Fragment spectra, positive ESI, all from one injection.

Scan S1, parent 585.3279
strong (>30%): 125.0963 [C8H13O+] 97.1014 [C7H13+] 189.1126 [C9H17O4+] 227.1283 [C12H19O4+] 153.0912 [C9H13O2+]
medium (5-30%): 397.2222 [C21H33O7+] 83.0859 [C6H11+] 107.0858 [C8H11+] 55.0549 [C4H7+] 245.1389 [C12H21O5+] 67.0547 [C5H7+] 171.1018 [C9H15O3+] 135.0806 [C9H11O+] 93.0701 [C7H9+] 79.0546 [C6H7+] 69.0340 [C4H5O+] 81.0701 [C6H9+] 379.2122 [C21H31O6+] 143.1070 [C8H15O2+] 109.1015 [C8H13+] 585.3294 [precursor] 69.0704 [C5H9+]
What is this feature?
Best ion formula, uncertain: C30H49O11+. Retention 4.7 min.

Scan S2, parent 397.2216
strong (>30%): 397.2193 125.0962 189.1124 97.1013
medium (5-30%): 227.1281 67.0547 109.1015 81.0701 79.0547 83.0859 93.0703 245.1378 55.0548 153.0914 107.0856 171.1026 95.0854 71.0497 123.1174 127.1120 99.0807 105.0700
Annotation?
Low-mass fragments fit 153.0914 C9H13O2+, 127.1120 C8H15O+, 125.0962 C8H13O+, 123.1174 C9H15+, 109.1015 C8H13+, 107.0856 C8H11+, 105.0700 C8H9+, 99.0807 C6H11O+, 97.1013 C7H13+, 95.0854 C7H11+, 93.0703 C7H9+, 83.0859 C6H11+, 81.0701 C6H9+, 79.0547 C6H7+, 71.0497 C4H7O+, 67.0547 C5H7+, 55.0548 C4H7+. Ranked ion formulas (unconfirmed): C21H33O7+ 0.38. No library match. Retention 4.7 min.

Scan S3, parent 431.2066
strong (>30%): 265.1440 [C15H21O4+] 149.0601 [C9H9O2+] 145.0650 [C10H9O+] 221.1176 [C13H17O3+] 105.0337 [C7H5O+]
medium (5-30%): 185.0003 239.1284 [C13H19O4+] 343.1555 [C20H23O5+] 189.0913 [C12H13O2+] 163.0757 [C10H11O2+] 239.1068 [C16H15O2+] 59.0497 [C3H7O+]
weak (<5%): 257.1387 [C13H21O5+] 133.0652 [C9H9O+] 241.0628 176.0838
What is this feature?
Best ion formula, uncertain: C24H31O7+. Another ion of the same compound would help confirm this. (p = 0.75). Retention 4.7 min.

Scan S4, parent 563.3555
strong (>30%): 563.3578 [precursor]
medium (5-30%): 447.2719 [C24H40NaO6+] 363.2151 [C19H32NaO5+] 421.2570 [C22H38NaO6+] 187.0519 505.3149 [C27H46NaO7+] 105.0702 [C8H9+] 125.0972 [C8H13O+] 107.0859 [C8H11+] 193.1212 [C10H18NaO2+] 489.2957 184.0954 81.0703 [C6H9+] 59.0594
What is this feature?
C30H52NaO8+; most likely C30H52O8 as [M+Na]+. No structure assigned. (p = 0.80). Retention 4.8 min.
Structure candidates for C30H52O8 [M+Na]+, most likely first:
CC(C)(O)C=CCC(C)(O)C1CCC(C)(C2CCC(C3(C)CCC(C(C)(O)CC=CC(C)(C)OO)O3)O2)O1, p=0.23
none of these, p=0.77

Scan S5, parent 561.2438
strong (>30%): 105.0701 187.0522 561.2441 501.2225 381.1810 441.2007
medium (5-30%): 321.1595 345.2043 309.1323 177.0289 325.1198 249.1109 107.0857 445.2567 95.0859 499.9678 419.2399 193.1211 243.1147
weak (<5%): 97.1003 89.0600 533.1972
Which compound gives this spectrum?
Neutral losses: C2H4O2 to 501.2225, C6H12O6 to 381.1810. Low-mass fragments fit 107.0857 C8H11+, 105.0701 C8H9+, 95.0859 C7H11+. Formula: undetermined. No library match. Retention 4.8 min.

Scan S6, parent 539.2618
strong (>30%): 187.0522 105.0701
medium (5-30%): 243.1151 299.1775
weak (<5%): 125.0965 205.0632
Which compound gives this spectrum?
Low-mass fragments fit 105.0701 C8H9+. Ranked ion formulas (unconfirmed): C29H40NaO8+ 0.32. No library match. Retention 4.8 min.

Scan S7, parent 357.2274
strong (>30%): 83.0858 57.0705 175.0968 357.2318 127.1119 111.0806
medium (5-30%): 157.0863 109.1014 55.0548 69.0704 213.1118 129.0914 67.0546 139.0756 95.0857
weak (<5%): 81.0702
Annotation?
Ranked ion formulas (unconfirmed): C19H33O6+ 0.90. If right, neutral C19H32O6, [M+H]+. If C19H33O6+: main product ions: 213.1118 C11H17O4+, 175.0968 C8H15O4+, 157.0863 C8H13O3+, 139.0756 C8H11O2+, 129.0914 C7H13O2+, 127.1119 C8H15O+, 111.0806 C7H11O+, 109.1014 C8H13+, 95.0857 C7H11+, 83.0858 C6H11+, 69.0704 C5H9+, 67.0546 C5H7+, 57.0705 C4H9+, 55.0548 C4H7+. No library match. Retention 4.8 min.

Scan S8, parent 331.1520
strong (>30%): 331.1518 [precursor] 233.0788 [C11H14NaO4+]
weak (<5%): 95.0859 [C7H11+] 91.0541 [C7H7+] 93.0700 [C7H9+] 242.8745 261.1086 121.1011 [C9H13+] 151.1793 81.0701 [C6H9+] 95.0492 [C6H7O+] 99.0807 [C6H11O+] 71.0859 [C5H11+] 105.0709 [C8H9+]
Identity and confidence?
C17H24NaO5+; most likely C17H24O5 as [M+Na]+. No structure assigned. (p = 0.75). Retention 4.8 min.

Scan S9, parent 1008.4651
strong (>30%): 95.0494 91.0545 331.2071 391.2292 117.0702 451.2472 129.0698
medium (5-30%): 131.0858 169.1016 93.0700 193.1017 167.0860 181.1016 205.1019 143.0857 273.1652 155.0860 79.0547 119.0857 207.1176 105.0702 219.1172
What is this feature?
Low-mass fragments fit 169.1016 C13H13+, 167.0860 C13H11+, 155.0860 C12H11+, 143.0857 C11H11+, 131.0858 C10H11+, 129.0698 C10H9+, 119.0857 C9H11+, 117.0702 C9H9+, 105.0702 C8H9+, 95.0494 C6H7O+, 93.0700 C7H9+, 91.0545 C7H7+, 79.0547 C6H7+. Formula: undetermined. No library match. Retention 4.8 min.

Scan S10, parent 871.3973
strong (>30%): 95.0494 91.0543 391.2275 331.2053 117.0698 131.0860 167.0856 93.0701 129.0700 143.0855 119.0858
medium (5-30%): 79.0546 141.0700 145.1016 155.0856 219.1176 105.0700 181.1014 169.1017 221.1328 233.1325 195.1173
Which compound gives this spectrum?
Low-mass fragments fit 169.1017 C13H13+, 155.0856 C12H11+, 145.1016 C11H13+, 143.0855 C11H11+, 141.0700 C11H9+, 131.0860 C10H11+, 129.0700 C10H9+, 119.0858 C9H11+, 117.0698 C9H9+, 105.0700 C8H9+, 95.0494 C6H7O+, 93.0701 C7H9+, 91.0543 C7H7+, 79.0546 C6H7+. Formula: undetermined. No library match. Retention 4.8 min.

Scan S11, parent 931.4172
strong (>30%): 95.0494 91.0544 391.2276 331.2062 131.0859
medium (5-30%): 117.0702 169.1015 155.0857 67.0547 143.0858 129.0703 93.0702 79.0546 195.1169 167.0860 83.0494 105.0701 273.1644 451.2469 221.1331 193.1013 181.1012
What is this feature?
Low-mass fragments fit 169.1015 C13H13+, 155.0857 C12H11+, 143.0858 C11H11+, 131.0859 C10H11+, 129.0703 C10H9+, 117.0702 C9H9+, 105.0701 C8H9+, 95.0494 C6H7O+, 93.0702 C7H9+, 91.0544 C7H7+, 83.0494 C5H7O+, 79.0546 C6H7+, 67.0547 C5H7+. Formula: undetermined. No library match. Retention 4.8 min.

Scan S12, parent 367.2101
strong (>30%): 367.2090 [precursor]
medium (5-30%): 211.0947 [C9H16NaO4+] 180.9902 293.2112 [C18H29O3+] 275.2011 [C18H27O2+] 223.0942 [C10H16NaO4+] 81.0701 [C6H9+] 121.1012 [C9H13+]
weak (<5%): 71.0859 [C5H11+] 95.0856 [C7H11+] 109.1016 [C8H13+] 349.2363 83.0856 [C6H11+] 93.0701 [C7H9+] 57.0703 [C4H9+] 151.1116 [C10H15O+] 99.0804 [C6H11O+] 177.1264 111.0803 [C7H11O+] 105.0698 [C8H9+] 133.1003 95.0491 [C6H7O+]
Which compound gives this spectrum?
C18H32NaO6+; most likely C18H32O6 as [M+Na]+. No structure assigned. (p = 0.89). Retention 4.8 min.

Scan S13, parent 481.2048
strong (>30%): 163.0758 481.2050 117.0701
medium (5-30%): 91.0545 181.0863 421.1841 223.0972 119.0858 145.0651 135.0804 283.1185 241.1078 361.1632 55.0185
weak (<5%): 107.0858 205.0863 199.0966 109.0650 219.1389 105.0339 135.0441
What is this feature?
Neutral losses: C2H4O2 to 421.1841. Low-mass fragments fit 135.0804 C9H11O+, 119.0858 C9H11+, 117.0701 C9H9+, 91.0545 C7H7+. Ranked ion formulas (unconfirmed): C22H34NaO10+ 0.35; C28H33O5S+ 0.19. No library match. Retention 4.8 min.

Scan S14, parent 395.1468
strong (>30%): 395.1478 [precursor]
medium (5-30%): 149.0606 [C9H9O2+] 135.0443 [C8H7O2+] 81.0702 [C6H9+] 95.0855 [C7H11+] 121.1012 [C9H13+] 59.0498 [C3H7O+] 137.0607 [C8H9O2+] 279.0623 [C15H12NaO4+]
weak (<5%): 105.0336 [C7H5O+] 93.0701 [C7H9+] 125.0963 [C8H13O+] 107.0863 [C8H11+] 69.0704 [C5H9+] 71.0494 [C4H7O+] 83.0863 [C6H11+] 95.0493 [C6H7O+] 274.1178 [C14H19NaO4+•] 67.0550 [C5H7+] 85.0411 56.0105 56.8894
Identity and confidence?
Best ion formula, uncertain: C21H24NaO6+. (p = 0.51). Retention 4.8 min.

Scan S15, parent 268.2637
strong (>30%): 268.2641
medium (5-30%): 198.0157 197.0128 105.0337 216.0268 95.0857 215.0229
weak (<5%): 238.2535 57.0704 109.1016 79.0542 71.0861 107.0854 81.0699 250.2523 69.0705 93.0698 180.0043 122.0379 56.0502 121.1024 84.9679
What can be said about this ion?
Best ion formula, uncertain: C17H34NO+. This spectrum alone may not be enough to confirm it. Retention 4.8 min.

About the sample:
Organism or sample type: Homo sapiens
Acquired on: Q Exactive
Sample metadata: method: C18 reverse phase, positive ESI, Q Exactive; extract: ethanol-water (1:1); clinical group: Staphylococcus aureus device infection; time: day 33; treatment: bacteriophage therapy with antibiotics; material: skin swab
Data set: Bacteriophage
